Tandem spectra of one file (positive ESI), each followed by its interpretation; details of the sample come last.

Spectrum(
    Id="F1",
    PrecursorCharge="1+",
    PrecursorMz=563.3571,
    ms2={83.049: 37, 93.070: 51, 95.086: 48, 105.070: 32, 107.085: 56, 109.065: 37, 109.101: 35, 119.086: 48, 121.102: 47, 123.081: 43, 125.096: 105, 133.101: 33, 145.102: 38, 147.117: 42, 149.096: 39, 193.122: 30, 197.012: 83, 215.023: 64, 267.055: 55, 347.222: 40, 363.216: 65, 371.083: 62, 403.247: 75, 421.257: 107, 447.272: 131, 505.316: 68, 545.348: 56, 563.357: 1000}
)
Ion formula probably C32H51O8+. A better scan would help confirm this. Estimated probability 0.74. RT = 5.4 min.
Peaks:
83.049 C5H7O+
93.070 C7H9+
95.086 C7H11+
105.070 C8H9+
107.085 C8H11+
109.065 C7H9O+
109.101 C8H13+
119.086 C9H11+
121.102 C9H13+
123.081 C8H11O+
133.101 C10H13+
145.102 C11H13+
147.117 C11H15+
149.096 C10H13O+
193.122 C12H17O2+
347.222 C21H31O4+
363.216 C21H31O5+
403.247 C24H35O5+
421.257 C24H37O6+
505.316 C29H45O7+ (C3H6O lost)
545.348 C32H49O7+ (H2O lost)
563.357 precursor

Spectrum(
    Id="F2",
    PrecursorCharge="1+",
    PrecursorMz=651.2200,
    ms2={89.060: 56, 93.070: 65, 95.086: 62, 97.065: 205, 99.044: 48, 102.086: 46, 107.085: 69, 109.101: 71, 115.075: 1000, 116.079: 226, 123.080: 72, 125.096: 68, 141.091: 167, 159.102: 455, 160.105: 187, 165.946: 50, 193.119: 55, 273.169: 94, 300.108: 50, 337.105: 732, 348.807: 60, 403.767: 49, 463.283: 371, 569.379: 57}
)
Ion formula probably C36H36NaO10+. Estimated probability 0.76. RT = 5.4 min.
Peaks:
93.070 C7H9+
95.086 C7H11+
97.065 C6H9O+
99.044 C5H7O2+
107.085 C8H11+
109.101 C8H13+
115.075 C6H11O2+
123.080 C8H11O+
141.091 C8H13O2+
159.102 C8H15O3+
193.119 C10H18NaO2+
273.169 C14H25O5+
337.105 C18H18NaO5+

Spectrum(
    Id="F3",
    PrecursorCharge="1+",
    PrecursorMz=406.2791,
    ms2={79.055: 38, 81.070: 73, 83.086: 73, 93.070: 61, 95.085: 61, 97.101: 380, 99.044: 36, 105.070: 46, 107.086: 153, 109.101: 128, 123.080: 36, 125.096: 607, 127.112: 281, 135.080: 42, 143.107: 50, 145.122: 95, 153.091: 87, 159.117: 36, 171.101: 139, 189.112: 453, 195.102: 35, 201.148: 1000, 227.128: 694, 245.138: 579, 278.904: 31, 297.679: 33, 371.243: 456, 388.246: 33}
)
Ion formula probably C20H40NO7+. RT = 5.5 min.
Peaks:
81.070 C6H9+
83.086 C6H11+
93.070 C7H9+
95.085 C7H11+
97.101 C7H13+
105.070 C8H9+
107.086 C8H11+
109.101 C8H13+
127.112 C8H15O+
135.080 C9H11O+
143.107 C8H15O2+
145.122 C8H17O2+
153.091 C9H13O2+
171.101 C9H15O3+
189.112 C9H17O4+
201.148 C11H21O3+
245.138 C12H21O5+
371.243 C20H35O6+ (H2O + NH3 lost)

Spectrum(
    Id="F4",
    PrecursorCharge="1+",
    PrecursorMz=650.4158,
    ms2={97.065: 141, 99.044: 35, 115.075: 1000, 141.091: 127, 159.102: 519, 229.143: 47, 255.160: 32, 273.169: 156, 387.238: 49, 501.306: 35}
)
Ion formula probably C29H64NO12S+. A better scan would help confirm this. Estimated probability 0.57. RT = 5.5 min.
Possible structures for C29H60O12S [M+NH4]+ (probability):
CCCCCCCCCCCCCOCCOCCOCCOCCOCCOCCOCCOCCOS(=O)(=O)O 0.21
none of these 0.79
Peaks:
97.065 C6H9O+
115.075 C6H11O2+
141.091 C8H13O2+
159.102 C8H15O3+
229.143 C12H21O4+
273.169 C14H25O5+

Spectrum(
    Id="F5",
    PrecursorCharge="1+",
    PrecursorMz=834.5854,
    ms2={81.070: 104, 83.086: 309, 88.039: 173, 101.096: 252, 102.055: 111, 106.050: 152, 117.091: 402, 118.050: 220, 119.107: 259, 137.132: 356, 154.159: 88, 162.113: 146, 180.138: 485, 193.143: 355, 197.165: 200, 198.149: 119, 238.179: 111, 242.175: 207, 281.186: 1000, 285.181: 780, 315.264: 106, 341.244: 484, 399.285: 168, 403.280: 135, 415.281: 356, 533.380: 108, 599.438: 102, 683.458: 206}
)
Small ions: 162.113 C7H16NO3+, 154.159 C10H20N+, 137.132 C10H17+, 119.107 C6H15O2+, 118.050 C4H8NO3+, 117.091 C6H13O2+, 106.050 C3H8NO3+, 102.055 C4H8NO2+, 101.096 C6H13O+, 88.039 C3H6NO2+, 83.086 C6H11+, 81.070 C6H9+. RT = 5.5 min

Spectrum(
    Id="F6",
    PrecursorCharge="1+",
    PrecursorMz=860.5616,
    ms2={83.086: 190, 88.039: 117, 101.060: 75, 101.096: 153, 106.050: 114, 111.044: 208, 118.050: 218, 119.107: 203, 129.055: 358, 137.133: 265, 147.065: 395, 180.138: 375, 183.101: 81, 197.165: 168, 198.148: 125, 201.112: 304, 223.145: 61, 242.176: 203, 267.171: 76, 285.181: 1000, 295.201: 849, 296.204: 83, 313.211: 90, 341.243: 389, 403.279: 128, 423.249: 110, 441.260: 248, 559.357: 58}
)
Small ions: 137.133 C10H17+, 129.055 C6H9O3+, 119.107 C6H15O2+, 118.050 C4H8NO3+, 111.044 C6H7O2+, 106.050 C3H8NO3+, 101.096 C6H13O+, 101.060 C5H9O2+, 88.039 C3H6NO2+, 83.086 C6H11+. RT = 5.5 min

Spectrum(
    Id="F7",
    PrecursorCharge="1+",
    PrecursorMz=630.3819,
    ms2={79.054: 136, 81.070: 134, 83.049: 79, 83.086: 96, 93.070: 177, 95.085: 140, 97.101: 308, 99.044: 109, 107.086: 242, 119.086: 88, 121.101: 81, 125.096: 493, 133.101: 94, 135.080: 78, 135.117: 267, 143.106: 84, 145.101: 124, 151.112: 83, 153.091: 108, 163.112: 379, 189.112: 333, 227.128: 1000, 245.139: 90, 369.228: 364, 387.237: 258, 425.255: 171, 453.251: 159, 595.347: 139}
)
Likely formula C32H52O11 ([M+NH4]+, ion C32H56NO11+). Estimated probability 0.75. RT = 5.5 min.
Peaks:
79.054 C6H7+
81.070 C6H9+
83.049 C5H7O+
83.086 C6H11+
93.070 C7H9+
95.085 C7H11+
97.101 C7H13+
99.044 C5H7O2+
107.086 C8H11+
119.086 C9H11+
121.101 C9H13+
133.101 C10H13+
135.080 C9H11O+
135.117 C10H15+
143.106 C8H15O2+
145.101 C11H13+
151.112 C10H15O+
153.091 C9H13O2+
163.112 C11H15O+
189.112 C9H17O4+
227.128 C12H19O4+
245.139 C12H21O5+
369.228 C20H33O6+
387.237 C20H35O7+
425.255 C23H37O7+
595.347 C32H51O10+ (H2O + NH3 lost)

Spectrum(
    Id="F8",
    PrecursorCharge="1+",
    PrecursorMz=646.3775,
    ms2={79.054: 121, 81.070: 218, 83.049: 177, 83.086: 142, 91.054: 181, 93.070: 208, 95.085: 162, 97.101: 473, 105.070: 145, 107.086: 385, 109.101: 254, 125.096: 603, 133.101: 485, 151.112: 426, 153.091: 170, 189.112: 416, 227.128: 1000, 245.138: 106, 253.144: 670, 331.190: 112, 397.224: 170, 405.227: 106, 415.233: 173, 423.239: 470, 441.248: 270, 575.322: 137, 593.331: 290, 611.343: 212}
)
Formula candidates: C32H56NO12+ (score 0.23, explains 96%). Small ions: 151.112 C10H15O+, 133.101 C10H13+, 109.101 C8H13+, 107.086 C8H11+, 105.070 C8H9+, 97.101 C7H13+, 95.085 C7H11+, 93.070 C7H9+, 91.054 C7H7+, 83.086 C6H11+, 83.049 C5H7O+, 81.070 C6H9+, 79.054 C6H7+. RT = 5.5 min

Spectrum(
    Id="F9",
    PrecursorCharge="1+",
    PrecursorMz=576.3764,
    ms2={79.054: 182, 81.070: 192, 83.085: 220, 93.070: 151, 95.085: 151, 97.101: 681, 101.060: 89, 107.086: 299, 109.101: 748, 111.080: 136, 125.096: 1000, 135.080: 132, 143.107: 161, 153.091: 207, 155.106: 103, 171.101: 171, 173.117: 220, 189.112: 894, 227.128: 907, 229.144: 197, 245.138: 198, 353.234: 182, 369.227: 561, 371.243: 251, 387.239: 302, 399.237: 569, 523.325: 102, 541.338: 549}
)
Ion formula probably C29H54NO10+. RT = 5.5 min.
Peaks:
79.054 C6H7+
81.070 C6H9+
83.085 C6H11+
93.070 C7H9+
95.085 C7H11+
97.101 C7H13+
101.060 C5H9O2+
107.086 C8H11+
109.101 C8H13+
111.080 C7H11O+
135.080 C9H11O+
143.107 C8H15O2+
153.091 C9H13O2+
155.106 C9H15O2+
171.101 C9H15O3+
173.117 C9H17O3+
189.112 C9H17O4+
227.128 C12H19O4+
229.144 C12H21O4+
245.138 C12H21O5+
369.227 C20H33O6+
371.243 C20H35O6+
387.239 C20H35O7+
399.237 C21H35O7+
523.325 C29H47O8+ (2 H2O + NH3 lost)
541.338 C29H49O9+ (H2O + NH3 lost)

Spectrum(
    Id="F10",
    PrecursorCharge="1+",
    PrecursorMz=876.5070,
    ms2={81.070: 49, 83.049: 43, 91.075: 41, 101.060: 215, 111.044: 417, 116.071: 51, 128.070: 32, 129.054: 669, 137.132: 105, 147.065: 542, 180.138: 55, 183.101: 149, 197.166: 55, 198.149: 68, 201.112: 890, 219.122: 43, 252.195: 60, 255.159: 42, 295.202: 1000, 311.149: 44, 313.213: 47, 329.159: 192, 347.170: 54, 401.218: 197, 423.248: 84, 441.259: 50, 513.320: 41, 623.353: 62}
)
Small ions: 147.065 C6H11O4+, 137.132 C10H17+, 129.054 C6H9O3+, 116.071 C5H10NO2+, 111.044 C6H7O2+, 101.060 C5H9O2+. RT = 5.5 min

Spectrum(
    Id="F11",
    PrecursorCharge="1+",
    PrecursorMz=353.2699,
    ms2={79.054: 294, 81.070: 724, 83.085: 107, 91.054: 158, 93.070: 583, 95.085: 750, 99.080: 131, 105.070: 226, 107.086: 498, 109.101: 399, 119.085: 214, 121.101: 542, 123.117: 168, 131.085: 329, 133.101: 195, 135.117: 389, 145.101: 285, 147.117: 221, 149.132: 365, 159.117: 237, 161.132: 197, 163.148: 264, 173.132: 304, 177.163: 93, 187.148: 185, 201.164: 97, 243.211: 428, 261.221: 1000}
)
Tentatively the lipid MG 18:3 (C21H36O4, [M+H]+). Estimated probability 0.57. RT = 5.5 min.
Peaks:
79.054 C6H7+
81.070 C6H9+
83.085 C6H11+
91.054 C7H7+
93.070 C7H9+
95.085 C7H11+
99.080 C6H11O+
105.070 C8H9+
107.086 C8H11+
109.101 C8H13+
119.085 C9H11+
121.101 C9H13+
123.117 C9H15+
131.085 C10H11+
133.101 C10H13+
135.117 C10H15+
145.101 C11H13+
147.117 C11H15+
149.132 C11H17+
159.117 C12H15+
161.132 C12H17+
163.148 C12H19+
173.132 C13H17+
177.163 C13H21+
187.148 C14H19+
243.211 C18H27+
261.221 C18H29O+ (C3H8O3 lost)

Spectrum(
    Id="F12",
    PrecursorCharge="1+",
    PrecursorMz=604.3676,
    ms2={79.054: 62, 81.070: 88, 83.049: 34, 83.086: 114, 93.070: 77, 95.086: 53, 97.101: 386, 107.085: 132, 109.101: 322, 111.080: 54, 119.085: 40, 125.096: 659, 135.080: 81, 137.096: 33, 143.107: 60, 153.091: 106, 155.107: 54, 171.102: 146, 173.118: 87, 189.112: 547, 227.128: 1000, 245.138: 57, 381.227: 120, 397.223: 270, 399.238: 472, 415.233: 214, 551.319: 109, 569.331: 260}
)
Ion formula probably C30H54NO11+. RT = 5.5 min.
Peaks:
79.054 C6H7+
81.070 C6H9+
83.086 C6H11+
93.070 C7H9+
95.086 C7H11+
97.101 C7H13+
107.085 C8H11+
109.101 C8H13+
111.080 C7H11O+
135.080 C9H11O+
143.107 C8H15O2+
153.091 C9H13O2+
155.107 C9H15O2+
171.102 C9H15O3+
173.118 C9H17O3+
189.112 C9H17O4+
227.128 C12H19O4+
245.138 C12H21O5+
381.227 C21H33O6+
397.223 C21H33O7+
399.238 C21H35O7+
415.233 C21H35O8+
551.319 C30H47O9+ (2 H2O + NH3 lost)
569.331 C30H49O10+ (H2O + NH3 lost)

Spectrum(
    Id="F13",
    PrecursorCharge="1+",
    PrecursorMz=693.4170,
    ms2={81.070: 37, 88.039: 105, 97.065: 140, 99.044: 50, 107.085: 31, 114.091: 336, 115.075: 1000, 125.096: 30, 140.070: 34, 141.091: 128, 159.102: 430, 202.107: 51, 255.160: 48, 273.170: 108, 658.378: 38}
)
Formula candidates: C33H61N2O13+ (score 0.26, explains 94%). Small ions: 159.102 C8H15O3+, 141.091 C8H13O2+, 115.075 C6H11O2+, 114.091 C6H12NO+, 97.065 C6H9O+, 88.039 C3H6NO2+. RT = 5.5 min

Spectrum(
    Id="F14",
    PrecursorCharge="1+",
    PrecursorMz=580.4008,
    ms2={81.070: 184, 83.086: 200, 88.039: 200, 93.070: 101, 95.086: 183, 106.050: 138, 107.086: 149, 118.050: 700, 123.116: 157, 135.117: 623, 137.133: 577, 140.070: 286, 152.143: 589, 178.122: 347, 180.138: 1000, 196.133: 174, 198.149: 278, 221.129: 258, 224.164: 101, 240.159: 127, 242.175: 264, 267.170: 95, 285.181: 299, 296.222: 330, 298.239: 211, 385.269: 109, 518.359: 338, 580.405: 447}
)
Ion formula probably C27H59NNaO10+. This ion alone may not settle the call. Estimated probability 0.57. RT = 5.6 min.
Peaks:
81.070 C6H9+
83.086 C6H11+
88.039 C3H6NO2+
93.070 C7H9+
95.086 C7H11+
106.050 C3H8NO3+
107.086 C8H11+
118.050 C4H8NO3+
123.116 C9H15+
135.117 C10H15+
137.133 C10H17+
140.070 C7H10NO2+
152.143 C10H18N+
178.122 C11H16NO+
180.138 C11H18NO+
196.133 C11H18NO2+
198.149 C11H20NO2+
224.164 C13H22NO2+
240.159 C13H22NO3+
242.175 C13H24NO3+
296.222 C17H30NO3+
298.239 C17H32NO3+
580.405 precursor

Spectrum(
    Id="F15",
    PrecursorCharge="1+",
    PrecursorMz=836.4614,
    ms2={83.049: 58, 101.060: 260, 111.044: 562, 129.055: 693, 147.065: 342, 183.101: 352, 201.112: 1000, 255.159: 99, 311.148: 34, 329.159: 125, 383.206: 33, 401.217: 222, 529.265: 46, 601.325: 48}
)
Likely formula C40H66O17 ([M+NH4]+, ion C40H70NO17+). Estimated probability 0.81. RT = 5.6 min.
Possible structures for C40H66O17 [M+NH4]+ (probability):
O=C(O)CCCCC(=O)OCCCCOC(=O)CCCCC(=O)OCCCCOC(=O)CCCCC(=O)OCCCCOC(=O)CCCCC(=O)OCCCCO (in silico) 0.20
none of these 0.80
Peaks:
83.049 C5H7O+
101.060 C5H9O2+
111.044 C6H7O2+
129.055 C6H9O3+
147.065 C6H11O4+
183.101 C10H15O3+
201.112 C10H17O4+
255.159 C14H23O4+
329.159 C16H25O7+
401.217 C20H33O8+
529.265 C26H41O11+

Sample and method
Species named by the depositors: Homo sapiens
Instrument: Q Exactive
Material: surface swab
Setting: house
Extract: ethanol
Data set: Homechem LCMS data
